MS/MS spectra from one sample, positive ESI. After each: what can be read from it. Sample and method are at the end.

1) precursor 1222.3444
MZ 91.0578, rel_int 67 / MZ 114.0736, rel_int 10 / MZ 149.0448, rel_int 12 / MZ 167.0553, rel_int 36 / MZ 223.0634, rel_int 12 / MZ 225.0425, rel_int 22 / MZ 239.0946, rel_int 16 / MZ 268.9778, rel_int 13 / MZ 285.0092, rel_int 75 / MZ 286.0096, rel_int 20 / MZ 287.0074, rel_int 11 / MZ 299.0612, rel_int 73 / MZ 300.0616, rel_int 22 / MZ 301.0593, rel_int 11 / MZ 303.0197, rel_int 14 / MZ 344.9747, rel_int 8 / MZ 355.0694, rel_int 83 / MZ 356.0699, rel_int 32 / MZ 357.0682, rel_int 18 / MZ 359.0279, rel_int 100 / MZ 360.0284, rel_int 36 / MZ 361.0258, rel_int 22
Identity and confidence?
Reads as siloxane background ion. (p = 0.95). RT 22.7 min.

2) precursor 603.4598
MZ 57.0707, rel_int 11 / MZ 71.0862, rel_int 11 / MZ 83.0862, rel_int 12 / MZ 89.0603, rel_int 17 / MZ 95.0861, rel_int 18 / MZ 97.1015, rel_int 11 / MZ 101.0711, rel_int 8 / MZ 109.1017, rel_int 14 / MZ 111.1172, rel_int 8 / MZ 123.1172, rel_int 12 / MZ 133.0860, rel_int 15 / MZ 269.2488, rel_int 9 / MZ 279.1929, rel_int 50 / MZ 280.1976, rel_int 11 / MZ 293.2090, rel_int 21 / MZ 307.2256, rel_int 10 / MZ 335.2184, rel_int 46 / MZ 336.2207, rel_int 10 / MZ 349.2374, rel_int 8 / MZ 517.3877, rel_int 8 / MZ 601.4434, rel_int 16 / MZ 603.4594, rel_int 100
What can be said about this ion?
Tentative composition C35H64NaO6+. The call may need more than this one scan. (p = 0.62). RT 23.0 min.
Peak formulas, by exact mass: 603.4594 = C35H64NaO6+ (precursor); 517.3877 = C30H54NaO5+ loss of C5H10O; 349.2374 = C21H33O4+; 307.2256 = C17H32NaO3+; 293.2090 = C16H30NaO3+; 279.1929 = C15H28NaO3+; 269.2488 = C17H33O2+; 123.1172 = C9H15+; 111.1172 = C8H15+; 109.1017 = C8H13+; 97.1015 = C7H13+; 95.0861 = C7H11+; 83.0862 = C6H11+; 71.0862 = C5H11+; 57.0707 = C4H9+

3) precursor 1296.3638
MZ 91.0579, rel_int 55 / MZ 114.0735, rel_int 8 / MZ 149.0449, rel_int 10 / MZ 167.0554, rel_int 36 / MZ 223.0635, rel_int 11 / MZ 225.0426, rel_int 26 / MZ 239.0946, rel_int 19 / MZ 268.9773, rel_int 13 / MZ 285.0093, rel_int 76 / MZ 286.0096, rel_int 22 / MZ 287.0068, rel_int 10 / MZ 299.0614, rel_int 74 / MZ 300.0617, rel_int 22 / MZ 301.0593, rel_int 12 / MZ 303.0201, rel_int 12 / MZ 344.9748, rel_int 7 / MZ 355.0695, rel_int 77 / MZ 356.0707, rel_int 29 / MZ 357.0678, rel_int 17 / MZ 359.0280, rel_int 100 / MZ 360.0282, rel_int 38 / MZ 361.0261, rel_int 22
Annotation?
Reads as siloxane background ion. (p = 0.95). RT 22.9 min.

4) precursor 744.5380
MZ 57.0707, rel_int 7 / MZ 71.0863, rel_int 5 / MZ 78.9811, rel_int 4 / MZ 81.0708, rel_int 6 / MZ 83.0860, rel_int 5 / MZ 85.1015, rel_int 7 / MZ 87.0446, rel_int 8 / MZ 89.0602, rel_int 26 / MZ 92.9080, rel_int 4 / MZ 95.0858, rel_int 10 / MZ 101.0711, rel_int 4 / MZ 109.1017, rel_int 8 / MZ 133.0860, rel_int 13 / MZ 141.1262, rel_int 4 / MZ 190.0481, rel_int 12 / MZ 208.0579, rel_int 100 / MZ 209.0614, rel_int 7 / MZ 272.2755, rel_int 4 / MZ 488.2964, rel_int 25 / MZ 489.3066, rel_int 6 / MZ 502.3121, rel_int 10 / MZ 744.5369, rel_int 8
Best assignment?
By mass alone: 133.0860 C6H13O3+, 109.1017 C8H13+, 95.0858 C7H11+, 89.0602 C4H9O2+, 87.0446 C4H7O2+, 85.1015 C6H13+. RT 22.7 min.

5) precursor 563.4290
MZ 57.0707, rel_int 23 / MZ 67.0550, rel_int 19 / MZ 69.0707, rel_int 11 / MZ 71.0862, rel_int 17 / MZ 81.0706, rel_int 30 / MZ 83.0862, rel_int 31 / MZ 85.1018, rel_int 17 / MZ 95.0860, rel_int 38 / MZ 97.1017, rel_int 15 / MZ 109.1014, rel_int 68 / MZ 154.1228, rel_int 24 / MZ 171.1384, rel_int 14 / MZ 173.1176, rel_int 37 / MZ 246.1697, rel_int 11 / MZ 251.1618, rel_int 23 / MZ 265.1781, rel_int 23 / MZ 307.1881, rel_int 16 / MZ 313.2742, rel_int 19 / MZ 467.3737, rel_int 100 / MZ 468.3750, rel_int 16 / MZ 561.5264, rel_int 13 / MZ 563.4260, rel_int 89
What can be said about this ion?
By mass alone: 173.1176 C9H17O3+, 171.1384 C10H19O2+, 154.1228 C9H16NO+, 109.1014 C8H13+, 97.1017 C7H13+, 95.0860 C7H11+, 85.1018 C6H13+, 83.0862 C6H11+. RT 22.9 min.

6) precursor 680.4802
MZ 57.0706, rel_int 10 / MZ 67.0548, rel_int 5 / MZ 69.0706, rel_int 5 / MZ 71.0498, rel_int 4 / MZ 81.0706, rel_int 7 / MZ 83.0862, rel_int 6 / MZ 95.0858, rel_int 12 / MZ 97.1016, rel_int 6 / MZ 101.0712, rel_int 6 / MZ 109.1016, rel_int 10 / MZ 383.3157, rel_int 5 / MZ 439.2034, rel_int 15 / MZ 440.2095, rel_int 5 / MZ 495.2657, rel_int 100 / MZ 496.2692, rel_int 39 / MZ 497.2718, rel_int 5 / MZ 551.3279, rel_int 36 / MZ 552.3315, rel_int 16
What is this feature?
Tentatively Tris(2,4-di-tert-butylphenyl)phosphate, CC(C)(C)c1ccc(OP(=O)(Oc2ccc(C(C)(C)C)cc2C(C)(C)C)Oc2ccc(C(C)(C)C)cc2C(C)(C)C)c(C(C)(C)C)c1 or a related isomer (C42H63O4P, [M+NH4]+). (p = 0.54). RT 22.8 min.
Possible structures for C42H63O4P [M+NH4]+ (probability): Tris(2,4-di-tert-butylphenyl)phosphate, CC(C)(C)c1ccc(OP(=O)(Oc2ccc(C(C)(C)C)cc2C(C)(C)C)Oc2ccc(C(C)(C)C)cc2C(C)(C)C)c(C(C)(C)C)c1, p=10%; tris(3,5-ditert-butylphenyl) phosphate, CC(C)(C)c1cc(OP(=O)(Oc2cc(C(C)(C)C)cc(C(C)(C)C)c2)Oc2cc(C(C)(C)C)cc(C(C)(C)C)c2)cc(C(C)(C)C)c1, p=3%; something else, p=87%
Peak formulas, by exact mass: 495.2657 = C30H40O4P+; 439.2034 = C26H32O4P+; 109.1016 = C8H13+; 97.1016 = C7H13+; 95.0858 = C7H11+; 83.0862 = C6H11+; 81.0706 = C6H9+; 71.0498 = C4H7O+; 69.0706 = C5H9+; 67.0548 = C5H7+; 57.0706 = C4H9+

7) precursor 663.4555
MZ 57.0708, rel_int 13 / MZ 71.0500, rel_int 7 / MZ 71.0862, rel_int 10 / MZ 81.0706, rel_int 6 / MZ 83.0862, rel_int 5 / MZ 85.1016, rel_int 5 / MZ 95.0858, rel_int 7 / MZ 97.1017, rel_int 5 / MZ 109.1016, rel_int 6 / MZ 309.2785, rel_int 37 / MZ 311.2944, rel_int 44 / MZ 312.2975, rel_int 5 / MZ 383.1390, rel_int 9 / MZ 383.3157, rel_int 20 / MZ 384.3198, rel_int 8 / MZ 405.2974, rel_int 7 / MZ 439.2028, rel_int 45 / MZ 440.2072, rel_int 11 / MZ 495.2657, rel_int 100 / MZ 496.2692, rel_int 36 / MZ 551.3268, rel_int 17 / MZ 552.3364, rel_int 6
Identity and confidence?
Tentative composition C42H64O4P+. RT 22.7 min.

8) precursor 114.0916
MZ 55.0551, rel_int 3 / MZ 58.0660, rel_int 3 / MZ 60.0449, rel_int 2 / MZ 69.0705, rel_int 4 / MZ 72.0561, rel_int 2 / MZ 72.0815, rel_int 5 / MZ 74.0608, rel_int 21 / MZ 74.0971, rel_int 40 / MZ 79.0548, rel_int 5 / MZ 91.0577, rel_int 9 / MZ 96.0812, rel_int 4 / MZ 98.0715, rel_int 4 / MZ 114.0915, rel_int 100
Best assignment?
Tentative composition C6H12NO+. (p = 0.84). RT 22.7 min.
Peak formulas, by exact mass: 114.0915 = C6H12NO+ (precursor); 96.0812 = C6H10N+ loss of H2O; 79.0548 = C6H7+ loss of H2O + NH3; 74.0608 = C3H8NO+ loss of C3H4; 72.0815 = C4H10N+ loss of C2H2O; 69.0705 = C5H9+ loss of CH3NO; 60.0449 = C2H6NO+ loss of C4H6; 58.0660 = C3H8N+ loss of C3H4O; 55.0551 = C4H7+ loss of C2H5NO

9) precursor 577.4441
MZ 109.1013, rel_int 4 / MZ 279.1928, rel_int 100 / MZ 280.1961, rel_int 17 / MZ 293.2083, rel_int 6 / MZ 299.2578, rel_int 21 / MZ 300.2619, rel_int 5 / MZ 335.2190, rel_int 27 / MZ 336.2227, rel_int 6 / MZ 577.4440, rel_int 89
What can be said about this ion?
Tentative composition C33H62NaO6+. RT 23.0 min.
Peak formulas, by exact mass: 577.4440 = C33H62NaO6+ (precursor); 299.2578 = C18H35O3+; 279.1928 = C15H28NaO3+; 109.1013 = C8H13+

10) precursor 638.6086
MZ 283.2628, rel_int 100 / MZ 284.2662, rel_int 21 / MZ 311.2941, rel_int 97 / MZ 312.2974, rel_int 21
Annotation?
Tentative composition C40H80NO4+. RT 22.8 min.

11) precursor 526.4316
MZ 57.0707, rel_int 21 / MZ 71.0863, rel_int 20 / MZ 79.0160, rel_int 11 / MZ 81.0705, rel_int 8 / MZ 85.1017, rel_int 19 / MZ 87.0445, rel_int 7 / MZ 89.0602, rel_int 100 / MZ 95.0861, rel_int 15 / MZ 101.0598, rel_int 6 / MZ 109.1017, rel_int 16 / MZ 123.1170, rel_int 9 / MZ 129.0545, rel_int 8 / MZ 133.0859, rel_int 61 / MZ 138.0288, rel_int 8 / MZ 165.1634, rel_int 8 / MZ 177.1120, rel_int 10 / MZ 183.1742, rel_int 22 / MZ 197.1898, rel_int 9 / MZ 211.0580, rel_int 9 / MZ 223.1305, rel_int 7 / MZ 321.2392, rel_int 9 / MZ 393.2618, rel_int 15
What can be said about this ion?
Likely formula C27H56O8 ([M+NH4]+, ion C27H60NO8+). (p = 0.87). RT 22.7 min.
Possible structures for C27H56O8 [M+NH4]+ (probability): CCCCCCCCCCCCCOCCOCCOCCOCCOCCOCCOCCO, p=30%; CC(C)CCCCCCCCCCOCCOCCOCCOCCOCCOCCOCCO, p=6%; something else, p=64%
Peak formulas, by exact mass: 197.1898 = C13H25O+; 183.1742 = C12H23O+; 165.1634 = C12H21+; 129.0545 = C6H9O3+; 123.1170 = C9H15+; 109.1017 = C8H13+; 101.0598 = C5H9O2+; 95.0861 = C7H11+; 87.0445 = C4H7O2+; 85.1017 = C6H13+; 81.0705 = C6H9+; 71.0863 = C5H11+; 57.0707 = C4H9+

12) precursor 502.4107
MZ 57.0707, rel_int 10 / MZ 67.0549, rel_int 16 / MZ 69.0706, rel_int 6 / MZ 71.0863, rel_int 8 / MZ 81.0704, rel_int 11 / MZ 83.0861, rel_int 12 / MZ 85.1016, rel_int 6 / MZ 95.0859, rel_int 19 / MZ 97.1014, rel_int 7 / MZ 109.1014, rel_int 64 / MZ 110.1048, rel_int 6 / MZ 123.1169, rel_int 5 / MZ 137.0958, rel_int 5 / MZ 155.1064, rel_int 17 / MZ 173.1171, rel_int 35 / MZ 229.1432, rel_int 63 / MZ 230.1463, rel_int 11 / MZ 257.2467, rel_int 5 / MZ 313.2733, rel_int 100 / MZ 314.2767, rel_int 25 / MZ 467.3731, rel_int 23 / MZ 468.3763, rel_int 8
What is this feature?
Composition C28H56NO6+; not identified further. (p = 1.00). RT 23.1 min.
Peak formulas, by exact mass: 467.3731 = C28H51O5+ loss of H2O + NH3; 229.1432 = C12H21O4+; 173.1171 = C9H17O3+; 155.1064 = C9H15O2+; 137.0958 = C9H13O+; 123.1169 = C9H15+; 109.1014 = C8H13+; 97.1014 = C7H13+; 95.0859 = C7H11+; 85.1016 = C6H13+; 83.0861 = C6H11+; 81.0704 = C6H9+; 71.0863 = C5H11+; 69.0706 = C5H9+; 67.0549 = C5H7+; 57.0707 = C4H9+

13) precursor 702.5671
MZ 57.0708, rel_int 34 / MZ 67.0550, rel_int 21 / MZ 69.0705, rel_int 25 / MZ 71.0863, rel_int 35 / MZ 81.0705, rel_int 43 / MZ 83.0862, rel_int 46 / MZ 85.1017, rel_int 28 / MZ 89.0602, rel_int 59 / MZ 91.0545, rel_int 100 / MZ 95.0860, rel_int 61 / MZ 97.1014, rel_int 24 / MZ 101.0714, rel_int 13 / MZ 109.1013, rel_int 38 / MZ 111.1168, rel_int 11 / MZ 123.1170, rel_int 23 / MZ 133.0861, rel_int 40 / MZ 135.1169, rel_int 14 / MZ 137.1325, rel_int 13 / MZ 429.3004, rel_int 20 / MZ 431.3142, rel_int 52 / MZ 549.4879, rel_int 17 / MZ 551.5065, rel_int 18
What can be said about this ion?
Likely formula C43H72O6 ([M+NH4]+, ion C43H76NO6+). (p = 0.76). RT 22.7 min.
Peak formulas, by exact mass: 551.5065 = C38H65NO+•; 549.4879 = C35H65O4+; 429.3004 = C27H41O4+; 137.1325 = C10H17+; 135.1169 = C10H15+; 123.1170 = C9H15+; 111.1168 = C8H15+; 109.1013 = C8H13+; 97.1014 = C7H13+; 95.0860 = C7H11+; 91.0545 = C7H7+; 85.1017 = C6H13+; 83.0862 = C6H11+; 81.0705 = C6H9+; 71.0863 = C5H11+; 69.0705 = C5H9+; 67.0550 = C5H7+; 57.0708 = C4H9+

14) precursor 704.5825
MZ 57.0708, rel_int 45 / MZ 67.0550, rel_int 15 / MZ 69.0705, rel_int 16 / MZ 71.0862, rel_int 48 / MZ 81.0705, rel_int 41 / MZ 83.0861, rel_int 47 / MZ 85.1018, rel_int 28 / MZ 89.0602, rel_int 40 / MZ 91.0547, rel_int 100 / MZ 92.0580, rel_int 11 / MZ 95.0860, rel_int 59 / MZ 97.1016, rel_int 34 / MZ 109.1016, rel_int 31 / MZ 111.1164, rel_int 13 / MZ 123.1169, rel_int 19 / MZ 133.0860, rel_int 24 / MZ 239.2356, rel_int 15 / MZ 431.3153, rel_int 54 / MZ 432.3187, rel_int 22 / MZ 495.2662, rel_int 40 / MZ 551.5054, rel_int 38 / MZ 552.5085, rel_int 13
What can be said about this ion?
Likely formula C43H74O6 ([M+NH4]+, ion C43H78NO6+). (p = 0.88). RT 22.9 min.
Possible structures for C43H74O6 [M+NH4]+ (probability): CCCCCCCCCCCCCCCC(=O)OCC(COC(=O)CCCCCCCCCCCCCCC)OC(=O)Cc1ccccc1, p=29%; CCCCCCCCCCCCCCCC(=O)OCC(COC(=O)Cc1ccccc1)OC(=O)CCCCCCCCCCCCCCC (in silico), p=9%; something else, p=62%
Peak formulas, by exact mass: 551.5054 = C35H67O4+; 431.3153 = C27H43O4+; 123.1169 = C9H15+; 111.1164 = C8H15+; 109.1016 = C8H13+; 97.1016 = C7H13+; 95.0860 = C7H11+; 91.0547 = C7H7+; 85.1018 = C6H13+; 83.0861 = C6H11+; 81.0705 = C6H9+; 71.0862 = C5H11+; 69.0705 = C5H9+; 67.0550 = C5H7+; 57.0708 = C4H9+

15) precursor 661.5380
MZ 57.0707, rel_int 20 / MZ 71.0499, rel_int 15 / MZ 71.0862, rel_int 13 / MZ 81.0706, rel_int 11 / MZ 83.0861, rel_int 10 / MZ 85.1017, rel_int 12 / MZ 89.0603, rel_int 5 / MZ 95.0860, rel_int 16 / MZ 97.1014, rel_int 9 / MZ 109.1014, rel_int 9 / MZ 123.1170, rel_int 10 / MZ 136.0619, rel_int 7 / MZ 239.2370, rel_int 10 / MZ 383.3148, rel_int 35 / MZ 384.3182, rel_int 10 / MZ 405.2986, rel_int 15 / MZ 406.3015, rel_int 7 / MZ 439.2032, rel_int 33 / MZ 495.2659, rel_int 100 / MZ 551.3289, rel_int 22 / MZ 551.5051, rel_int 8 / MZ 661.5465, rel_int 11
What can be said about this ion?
Composition C39H74NaO6+; not identified further. RT 22.8 min.

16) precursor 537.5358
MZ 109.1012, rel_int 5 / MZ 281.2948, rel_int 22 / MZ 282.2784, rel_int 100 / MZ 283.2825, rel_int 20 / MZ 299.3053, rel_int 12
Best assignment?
Composition C34H69N2O2+; not identified further. RT 22.7 min.

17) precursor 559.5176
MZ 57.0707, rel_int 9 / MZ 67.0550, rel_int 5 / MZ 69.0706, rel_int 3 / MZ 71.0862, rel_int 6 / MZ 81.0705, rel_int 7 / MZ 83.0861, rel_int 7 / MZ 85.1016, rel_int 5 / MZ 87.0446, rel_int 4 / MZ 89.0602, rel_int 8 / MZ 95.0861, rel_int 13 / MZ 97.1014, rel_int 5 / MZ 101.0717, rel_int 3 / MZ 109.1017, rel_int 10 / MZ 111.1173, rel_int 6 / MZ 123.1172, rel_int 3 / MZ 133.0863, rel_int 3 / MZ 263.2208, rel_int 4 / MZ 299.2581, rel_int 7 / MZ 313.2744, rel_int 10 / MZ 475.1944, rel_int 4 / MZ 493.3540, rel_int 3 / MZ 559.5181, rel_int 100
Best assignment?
By mass alone: 133.0863 C6H13O3+, 123.1172 C9H15+, 111.1173 C8H15+, 109.1017 C8H13+, 97.1014 C7H13+, 95.0861 C7H11+, 89.0602 C4H9O2+, 87.0446 C4H7O2+, 85.1016 C6H13+, 83.0861 C6H11+, 81.0705 C6H9+. RT 23.0 min.

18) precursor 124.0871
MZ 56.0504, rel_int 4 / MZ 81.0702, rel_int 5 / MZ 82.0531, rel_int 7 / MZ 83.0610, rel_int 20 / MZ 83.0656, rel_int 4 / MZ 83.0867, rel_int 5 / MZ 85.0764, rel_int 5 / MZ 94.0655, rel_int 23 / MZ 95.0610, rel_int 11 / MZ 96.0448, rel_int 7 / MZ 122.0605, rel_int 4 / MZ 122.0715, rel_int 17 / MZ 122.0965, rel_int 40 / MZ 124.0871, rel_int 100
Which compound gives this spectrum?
Composition C6H10N3+; not identified further. RT 22.9 min.

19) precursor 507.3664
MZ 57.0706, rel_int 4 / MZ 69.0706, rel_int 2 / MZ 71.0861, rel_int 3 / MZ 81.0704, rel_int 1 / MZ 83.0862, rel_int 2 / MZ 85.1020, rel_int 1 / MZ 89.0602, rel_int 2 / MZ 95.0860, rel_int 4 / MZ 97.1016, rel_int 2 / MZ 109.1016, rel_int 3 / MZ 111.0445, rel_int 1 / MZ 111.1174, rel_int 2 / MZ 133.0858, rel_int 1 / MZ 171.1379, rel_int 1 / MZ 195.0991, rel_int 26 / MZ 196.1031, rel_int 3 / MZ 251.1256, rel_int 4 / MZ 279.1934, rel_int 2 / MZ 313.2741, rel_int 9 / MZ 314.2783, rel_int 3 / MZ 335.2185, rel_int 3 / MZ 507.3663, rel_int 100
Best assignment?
Tentative composition C28H52NaO6+. RT 22.9 min.
Peak formulas, by exact mass: 507.3663 = C28H52NaO6+ (precursor); 313.2741 = C19H37O3+; 279.1934 = C15H28NaO3+; 251.1256 = C12H20NaO4+; 195.0991 = C9H16NaO3+; 171.1379 = C10H19O2+; 111.1174 = C8H15+; 111.0445 = C6H7O2+; 109.1016 = C8H13+; 97.1016 = C7H13+; 95.0860 = C7H11+; 85.1020 = C6H13+; 83.0862 = C6H11+; 81.0704 = C6H9+; 71.0861 = C5H11+; 69.0706 = C5H9+; 57.0706 = C4H9+

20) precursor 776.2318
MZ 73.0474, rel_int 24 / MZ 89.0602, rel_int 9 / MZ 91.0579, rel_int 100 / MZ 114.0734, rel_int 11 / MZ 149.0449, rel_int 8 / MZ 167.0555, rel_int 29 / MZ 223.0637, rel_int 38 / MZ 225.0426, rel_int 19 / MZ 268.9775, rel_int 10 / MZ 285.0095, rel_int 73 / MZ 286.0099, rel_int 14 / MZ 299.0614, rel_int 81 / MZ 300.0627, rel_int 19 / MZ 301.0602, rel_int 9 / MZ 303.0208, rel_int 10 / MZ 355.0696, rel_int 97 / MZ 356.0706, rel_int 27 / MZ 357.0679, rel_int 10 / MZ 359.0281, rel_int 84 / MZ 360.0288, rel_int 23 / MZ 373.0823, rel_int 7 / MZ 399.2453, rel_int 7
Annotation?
Reads as siloxane background ion. (p = 0.95). RT 23.0 min.

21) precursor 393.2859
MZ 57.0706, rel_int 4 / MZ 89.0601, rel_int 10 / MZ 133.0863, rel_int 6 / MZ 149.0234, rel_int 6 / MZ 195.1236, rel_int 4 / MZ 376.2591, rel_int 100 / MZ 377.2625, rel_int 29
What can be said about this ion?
Tentative composition C21H37N4O3+. RT 22.8 min.

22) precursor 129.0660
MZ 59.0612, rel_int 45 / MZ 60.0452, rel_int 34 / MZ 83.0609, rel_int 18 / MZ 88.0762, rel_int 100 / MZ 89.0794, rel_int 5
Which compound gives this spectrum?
Composition C5H9N2O2+; not identified further. Much of the strong signal is not assigned to this ion. RT 22.8 min.

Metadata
Species: Streptomyces nojiriensis
Instrument: Q Exactive HF
Study design: Test upload of LC-MS data from Streptomyces nojiriensis, strain JCM3382, with three runs that appear to be replicates.
Strain: JCM3382
Study: Test upload 20210730 test Data set
Repository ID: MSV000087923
